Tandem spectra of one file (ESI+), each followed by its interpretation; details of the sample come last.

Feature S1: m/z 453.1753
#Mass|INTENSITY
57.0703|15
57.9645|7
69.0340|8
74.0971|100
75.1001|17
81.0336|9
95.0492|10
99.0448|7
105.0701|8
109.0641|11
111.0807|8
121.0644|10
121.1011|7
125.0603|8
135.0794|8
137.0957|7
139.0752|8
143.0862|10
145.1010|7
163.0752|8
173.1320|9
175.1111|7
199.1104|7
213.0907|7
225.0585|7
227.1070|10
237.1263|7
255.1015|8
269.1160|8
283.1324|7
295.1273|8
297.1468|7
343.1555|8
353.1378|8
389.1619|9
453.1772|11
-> Ion formula probably C22H29O10+. This scan alone may not settle the call. Much of the strong signal is not assigned to this ion. RT = 4.2 min

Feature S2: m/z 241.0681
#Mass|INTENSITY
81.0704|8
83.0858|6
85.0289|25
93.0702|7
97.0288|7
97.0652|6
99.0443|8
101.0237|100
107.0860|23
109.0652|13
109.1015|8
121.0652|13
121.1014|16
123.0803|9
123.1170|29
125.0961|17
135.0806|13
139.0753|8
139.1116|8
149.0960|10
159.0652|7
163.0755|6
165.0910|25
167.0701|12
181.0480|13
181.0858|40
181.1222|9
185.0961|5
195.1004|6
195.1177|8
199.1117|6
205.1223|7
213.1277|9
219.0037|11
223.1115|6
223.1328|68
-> Tentatively triacetin, CC(=O)OCC(COC(C)=O)OC(C)=O or a related isomer (C9H14O6, [M+Na]+). RT = 4.1 min.
Chance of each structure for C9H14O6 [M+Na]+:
  triacetin, CC(=O)OCC(COC(C)=O)OC(C)=O 29%
  other 71%
Assigned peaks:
  81.0704 = C6H9+
  83.0858 = C6H11+
  85.0289 = C4H5O2+
  93.0702 = C7H9+
  97.0288 = C5H5O2+
  97.0652 = C6H9O+
  99.0443 = C5H7O2+
  101.0237 = C4H5O3+
  109.0652 = C7H9O+
  121.0652 = C8H9O+
  123.0803 = C8H11O+
  139.0753 = C8H11O2+
  159.0652 = C7H11O4+ (loss of C2H3NaO2)
  167.0701 = C9H11O3+ (loss of H3NaO3)
  181.0480 = C7H10NaO4+ (loss of C2H4O2)

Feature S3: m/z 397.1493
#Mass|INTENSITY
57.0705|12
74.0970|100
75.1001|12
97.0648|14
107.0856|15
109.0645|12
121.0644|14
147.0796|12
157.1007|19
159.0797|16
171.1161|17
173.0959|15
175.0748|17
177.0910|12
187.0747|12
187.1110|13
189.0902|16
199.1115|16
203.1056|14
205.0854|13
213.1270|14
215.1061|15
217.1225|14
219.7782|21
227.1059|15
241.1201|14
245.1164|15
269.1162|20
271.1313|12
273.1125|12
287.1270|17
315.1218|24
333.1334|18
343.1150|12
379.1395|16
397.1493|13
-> The ion is C19H25O9+. This scan alone may not settle the call. RT = 4.1 min

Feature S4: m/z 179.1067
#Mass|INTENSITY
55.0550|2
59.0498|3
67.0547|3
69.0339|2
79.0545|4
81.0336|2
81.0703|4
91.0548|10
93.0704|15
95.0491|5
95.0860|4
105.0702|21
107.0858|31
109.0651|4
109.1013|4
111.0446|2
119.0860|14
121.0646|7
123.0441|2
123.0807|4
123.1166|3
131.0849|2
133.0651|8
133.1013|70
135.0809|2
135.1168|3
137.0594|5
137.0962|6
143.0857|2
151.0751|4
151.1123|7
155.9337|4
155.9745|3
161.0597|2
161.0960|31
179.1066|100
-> Ion C11H15O2+, likely [M+H]+ of C11H14O2; structure open. RT = 4.2 min.
Chance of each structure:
  Loliolide, CC1(C)CC(O)CC2(C)OC(=O)C=C12 as [M+H-H2O]+ 19%
  4a,7-dimethyl-6,8a-dihydro-5H-chromen-2-one, CC1=CC2OC(=O)C=CC2(C)CC1 as [M+H]+ 4%
  other 77%
Assigned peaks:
  59.0498 = C3H7O+
  79.0545 = C6H7+
  81.0703 = C6H9+ (loss of C5H6O2)
  91.0548 = C7H7+ (loss of C4H8O2)
  93.0704 = C7H9+ (loss of C4H6O2)
  95.0491 = C6H7O+ (loss of C5H8O)
  95.0860 = C7H11+ (loss of C4H4O2)
  105.0702 = C8H9+ (loss of C3H6O2)
  107.0858 = C8H11+ (loss of C3H4O2)
  109.0651 = C7H9O+ (loss of C4H6O)
  109.1013 = C8H13+ (loss of C3H2O2)
  119.0860 = C9H11+ (loss of C2H4O2)
  121.0646 = C8H9O+ (loss of C3H6O)
  123.0807 = C8H11O+ (loss of C3H4O)
  123.1166 = C9H15+ (loss of C2O2)
  133.0651 = C9H9O+ (loss of C2H6O)
  133.1013 = C10H13+ (loss of CH2O2)
  135.1168 = C10H15+ (loss of CO2)
  137.0594 = C8H9O2+ (loss of C3H6)
  137.0962 = C9H13O+ (loss of C2H2O)
  151.0751 = C9H11O2+ (loss of C2H4)
  151.1123 = C10H15O+ (loss of CO)
  161.0960 = C11H13O+ (loss of H2O)
  179.1066 = precursor

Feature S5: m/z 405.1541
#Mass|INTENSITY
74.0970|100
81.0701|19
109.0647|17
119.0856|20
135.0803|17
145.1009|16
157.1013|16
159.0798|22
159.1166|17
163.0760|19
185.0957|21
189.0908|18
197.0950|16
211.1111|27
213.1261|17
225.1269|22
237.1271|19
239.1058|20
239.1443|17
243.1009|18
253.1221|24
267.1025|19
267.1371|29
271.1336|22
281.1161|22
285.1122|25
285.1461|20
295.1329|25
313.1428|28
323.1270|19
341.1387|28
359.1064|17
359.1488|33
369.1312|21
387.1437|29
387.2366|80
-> Ion formula probably C21H25O8+. RT = 4.1 min

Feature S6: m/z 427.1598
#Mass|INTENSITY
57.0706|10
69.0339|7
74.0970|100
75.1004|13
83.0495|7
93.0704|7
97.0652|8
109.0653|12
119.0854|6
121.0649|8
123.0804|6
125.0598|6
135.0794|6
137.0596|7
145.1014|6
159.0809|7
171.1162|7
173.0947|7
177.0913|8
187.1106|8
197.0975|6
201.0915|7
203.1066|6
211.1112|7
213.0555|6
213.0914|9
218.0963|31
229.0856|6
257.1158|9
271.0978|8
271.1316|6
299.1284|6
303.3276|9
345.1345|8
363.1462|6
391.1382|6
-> Ion formula probably C20H27O10+. Another ion of the same compound would help confirm this. Much of the strong signal is not assigned to this ion. RT = 4.1 min

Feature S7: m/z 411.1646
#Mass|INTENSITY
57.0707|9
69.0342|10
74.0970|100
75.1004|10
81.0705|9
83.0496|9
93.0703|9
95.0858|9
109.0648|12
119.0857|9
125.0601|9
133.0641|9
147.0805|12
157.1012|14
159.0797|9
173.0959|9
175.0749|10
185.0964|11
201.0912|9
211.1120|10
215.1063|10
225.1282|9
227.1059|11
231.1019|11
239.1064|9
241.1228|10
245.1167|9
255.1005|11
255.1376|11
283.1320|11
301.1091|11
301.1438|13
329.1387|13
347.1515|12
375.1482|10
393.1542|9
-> Ion C20H27O9+, likely [M+H]+ of C20H26O9; structure open. RT = 4.0 min

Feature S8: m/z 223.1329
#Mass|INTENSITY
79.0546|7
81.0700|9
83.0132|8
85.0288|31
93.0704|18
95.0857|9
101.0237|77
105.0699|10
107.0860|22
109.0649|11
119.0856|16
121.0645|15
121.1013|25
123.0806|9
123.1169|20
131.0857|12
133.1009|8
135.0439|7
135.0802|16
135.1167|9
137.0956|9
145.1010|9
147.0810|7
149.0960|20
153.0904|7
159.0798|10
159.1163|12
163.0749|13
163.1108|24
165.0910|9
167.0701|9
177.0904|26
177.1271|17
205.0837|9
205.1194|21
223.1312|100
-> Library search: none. No formula scored well. Neutral losses: CH2O2 to 177.1271, C2H6O to 177.0904, C4H8 to 167.0701, CH2O2 + H2O to 159.1163. By mass alone: 135.1167 C10H15+, 131.0857 C10H11+, 123.1169 C9H15+, 123.0806 C8H11O+, 121.1013 C9H13+, 119.0856 C9H11+, 109.0649 C7H9O+, 107.0860 C8H11+, 105.0699 C8H9+, 101.0237 C4H5O3+, 95.0857 C7H11+, 93.0704 C7H9+, 85.0288 C4H5O2+, 83.0132 C4H3O2+, 81.0700 C6H9+, 79.0546 C6H7+. RT = 4.1 min

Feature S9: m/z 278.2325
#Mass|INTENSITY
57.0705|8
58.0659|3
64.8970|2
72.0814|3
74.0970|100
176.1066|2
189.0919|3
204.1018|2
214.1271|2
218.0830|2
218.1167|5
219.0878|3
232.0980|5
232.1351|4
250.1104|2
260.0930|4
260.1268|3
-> Ion formula probably C14H32NO4+. RT = 4.0 min.
Assigned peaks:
  57.0705 = C4H9+
  74.0970 = C4H12N+

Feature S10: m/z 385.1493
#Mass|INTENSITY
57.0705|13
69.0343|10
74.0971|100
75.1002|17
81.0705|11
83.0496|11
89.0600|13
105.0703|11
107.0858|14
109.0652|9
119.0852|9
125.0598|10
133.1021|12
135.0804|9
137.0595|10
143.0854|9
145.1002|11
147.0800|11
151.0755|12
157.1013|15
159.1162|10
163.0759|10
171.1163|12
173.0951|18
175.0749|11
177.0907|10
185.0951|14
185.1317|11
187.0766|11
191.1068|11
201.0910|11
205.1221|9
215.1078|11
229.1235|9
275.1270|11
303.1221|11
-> Ion C18H25O9+, likely [M+H]+ of C18H24O9; structure open. This scan alone may not settle the call. RT = 4.3 min.
Assigned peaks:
  57.0705 = C4H9+
  69.0343 = C4H5O+
  81.0705 = C6H9+
  83.0496 = C5H7O+
  89.0600 = C4H9O2+
  105.0703 = C8H9+
  107.0858 = C8H11+
  109.0652 = C7H9O+
  119.0852 = C9H11+
  125.0598 = C7H9O2+
  133.1021 = C10H13+
  135.0804 = C9H11O+
  137.0595 = C8H9O2+
  143.0854 = C11H11+
  147.0800 = C10H11O+
  151.0755 = C9H11O2+
  157.1013 = C12H13+
  163.0759 = C10H11O2+
  171.1163 = C13H15+
  175.0749 = C11H11O2+
  177.0907 = C11H13O2+
  187.0766 = C12H11O2+
  191.1068 = C12H15O2+
  201.0910 = C13H13O2+
  205.1221 = C13H17O2+
  215.1078 = C14H15O2+
  229.1235 = C15H17O2+

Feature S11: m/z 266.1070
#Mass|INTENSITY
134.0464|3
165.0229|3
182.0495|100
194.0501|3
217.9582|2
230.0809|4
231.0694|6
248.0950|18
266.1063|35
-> [M+H]+ of C11H15N5OS, probably CSc1nc(NCC=C(C)CO)c2[nH]cnc2n1. Class: Imidazopyrimidines. RT = 3.9 min.
Chance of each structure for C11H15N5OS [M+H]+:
  CSc1nc(NCC=C(C)CO)c2[nH]cnc2n1 80%
  other 20%
Assigned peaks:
  182.0495 = C6H8N5S+ (loss of C5H8O)
  266.1063 = precursor

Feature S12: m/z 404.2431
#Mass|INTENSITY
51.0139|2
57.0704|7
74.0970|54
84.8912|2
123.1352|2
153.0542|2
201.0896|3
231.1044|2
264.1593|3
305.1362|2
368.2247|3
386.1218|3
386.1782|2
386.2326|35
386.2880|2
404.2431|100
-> Ion formula probably C23H34NO5+. Another ion of the same compound would help confirm this. RT = 4.2 min.
Assigned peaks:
  57.0704 = C4H9+
  74.0970 = C4H12N+
  264.1593 = C15H22NO3+
  386.2326 = C23H32NO4+ (loss of H2O)
  404.2431 = precursor

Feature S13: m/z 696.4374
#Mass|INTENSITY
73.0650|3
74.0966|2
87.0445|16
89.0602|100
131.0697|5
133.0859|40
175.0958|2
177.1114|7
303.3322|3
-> [M+NH4]+ of C30H62O16, probably HO-PEG15-OH, OCCOCCOCCOCCOCCOCCOCCOCCOCCOCCOCCOCCOCCOCCOCCO. Class: Organooxygen compounds. RT = 4.2 min.
Chance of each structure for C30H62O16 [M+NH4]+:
  HO-PEG15-OH, OCCOCCOCCOCCOCCOCCOCCOCCOCCOCCOCCOCCOCCOCCOCCO 89%
  other 11%
Assigned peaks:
  87.0445 = C4H7O2+
  89.0602 = C4H9O2+
  131.0697 = C6H11O3+
  133.0859 = C6H13O3+

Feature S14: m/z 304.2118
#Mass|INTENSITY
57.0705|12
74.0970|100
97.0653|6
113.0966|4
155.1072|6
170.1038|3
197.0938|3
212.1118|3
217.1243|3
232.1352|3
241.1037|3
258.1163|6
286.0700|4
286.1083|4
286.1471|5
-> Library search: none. Formula candidates: C15H30NO5+ (score 0.80, explains 51%). If right, neutral C15H29NO5, [M+H]+. Under C15H30NO5+: main product ions: 155.1072 C9H15O2+, 113.0966 C7H13O+, 97.0653 C6H9O+, 74.0970 C4H12N+, 57.0705 C4H9+. RT = 3.9 min

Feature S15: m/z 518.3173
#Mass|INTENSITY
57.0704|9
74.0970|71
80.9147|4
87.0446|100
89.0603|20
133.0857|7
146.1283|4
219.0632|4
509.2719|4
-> The ion is C22H48NO12+. Class: Carboxylic acids and derivatives. This scan alone may not settle the call. RT = 4.2 min.
Assigned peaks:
  57.0704 = C4H9+
  87.0446 = C4H7O2+
  89.0603 = C4H9O2+
  133.0857 = C6H13O3+

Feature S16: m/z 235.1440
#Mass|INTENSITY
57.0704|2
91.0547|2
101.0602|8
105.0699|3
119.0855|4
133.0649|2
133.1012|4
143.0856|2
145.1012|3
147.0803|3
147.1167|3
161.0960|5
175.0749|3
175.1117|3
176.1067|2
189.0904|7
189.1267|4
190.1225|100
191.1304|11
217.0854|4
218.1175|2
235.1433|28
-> Ion C13H19N2O2+, likely [M+H]+ of C13H18N2O2; structure open. RT = 4.2 min.
Assigned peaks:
  101.0602 = C5H9O2+
  161.0960 = C11H13O+ (loss of C2H6N2O)
  190.1225 = C12H16NO+ (loss of CH3NO)
  191.1304 = C12H17NO+•
  235.1433 = precursor

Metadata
Source given for the study: environmental samples
Mass spectrometer: Q Exactive
Method: LC-MS/MS positive mode, Q Exactive
Setting: CTD cast seawater
Material: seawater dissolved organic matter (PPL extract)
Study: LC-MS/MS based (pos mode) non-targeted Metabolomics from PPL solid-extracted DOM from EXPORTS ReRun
